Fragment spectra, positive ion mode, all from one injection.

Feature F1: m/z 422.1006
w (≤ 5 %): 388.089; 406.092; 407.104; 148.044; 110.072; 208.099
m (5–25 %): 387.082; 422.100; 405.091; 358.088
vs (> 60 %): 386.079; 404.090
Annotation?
Tentative composition C21H16N3O7+. Retention time: 3.5 min.
Assigned peaks: 358.088: C20H12N3O4+ loss of CH2O2 + H2O; 386.079: C21H12N3O5+ loss of 2 H2O; 404.090: C21H14N3O6+ loss of H2O; 422.100: C21H16N3O7+ (precursor)

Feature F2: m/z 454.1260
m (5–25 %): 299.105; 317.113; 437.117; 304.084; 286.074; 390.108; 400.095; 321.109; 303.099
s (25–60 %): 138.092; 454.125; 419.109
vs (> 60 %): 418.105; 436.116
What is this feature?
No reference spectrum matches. No formula scored well. Neutral losses: H2O to 436.116, 2 H2O to 418.105. Retention time: 3.3 min.

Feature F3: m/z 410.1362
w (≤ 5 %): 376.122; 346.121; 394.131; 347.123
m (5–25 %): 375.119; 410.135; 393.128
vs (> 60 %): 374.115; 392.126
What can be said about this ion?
Tentative composition C21H20N3O6+. Retention time: 3.3 min.
Assigned peaks: 374.115: C21H16N3O4+ loss of 2 H2O; 392.126: C21H18N3O5+ loss of H2O; 410.135: C21H20N3O6+ (precursor)

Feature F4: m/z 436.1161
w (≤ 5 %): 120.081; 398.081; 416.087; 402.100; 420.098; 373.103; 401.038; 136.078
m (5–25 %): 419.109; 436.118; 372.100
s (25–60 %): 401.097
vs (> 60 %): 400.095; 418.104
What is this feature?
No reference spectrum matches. Tentative formulas, best first: C20H17F3N3O5+ (93% of fragment height). Neutral losses: H2O to 418.104, 2 H2O to 400.095. Retention time: 3.6 min.

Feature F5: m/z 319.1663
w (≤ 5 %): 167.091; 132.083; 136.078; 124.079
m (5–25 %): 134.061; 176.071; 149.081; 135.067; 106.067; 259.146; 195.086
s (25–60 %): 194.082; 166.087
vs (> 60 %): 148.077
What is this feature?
C17H23N2O4+; most likely C17H22N2O4 as [M+H]+. No structure assigned. Retention time: 3.8 min.
Assigned peaks: 106.067: C7H8N+; 132.083: C9H10N+; 134.061: C8H8NO+; 135.067: C5H11O4+; 148.077: C9H10NO+; 166.087: C9H12NO2+; 176.071: C10H10NO2+; 194.082: C10H12NO3+; 259.146: C15H19N2O2+ loss of C2H4O2

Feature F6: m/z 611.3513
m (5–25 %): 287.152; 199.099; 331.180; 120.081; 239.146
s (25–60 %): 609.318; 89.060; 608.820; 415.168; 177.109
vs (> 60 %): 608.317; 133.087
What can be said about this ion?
C33H47N4O7+; most likely C33H46N4O7 as [M+H]+. No structure assigned. A better scan would help confirm this. Retention time: 3.8 min.
Assigned peaks: 120.081: C8H10N+; 239.146: C17H19O+; 415.168: C20H23N4O6+

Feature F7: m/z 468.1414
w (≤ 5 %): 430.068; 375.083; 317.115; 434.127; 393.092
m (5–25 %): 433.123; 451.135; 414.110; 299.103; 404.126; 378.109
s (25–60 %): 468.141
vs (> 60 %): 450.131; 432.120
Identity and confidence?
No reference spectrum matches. Tentative formulas, best first: C17H26NO14+ (91% of fragment height). Neutral losses: H2O to 450.131, 2 H2O to 432.120, 3 H2O to 414.110. Retention time: 3.5 min.

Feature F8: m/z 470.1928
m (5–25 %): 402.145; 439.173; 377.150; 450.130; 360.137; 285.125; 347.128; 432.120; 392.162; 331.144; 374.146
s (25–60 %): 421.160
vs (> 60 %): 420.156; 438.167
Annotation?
Reads as metal adduct ion. Retention time: 3.6 min.

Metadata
Organism: Homo sapiens
Acquired on: impact
Sample metadata: treatment: surgery (ileocolonic resection or colectomy); clinical group: Crohn's disease; material: feces
Data set: SEED Grants - IBD Fecal
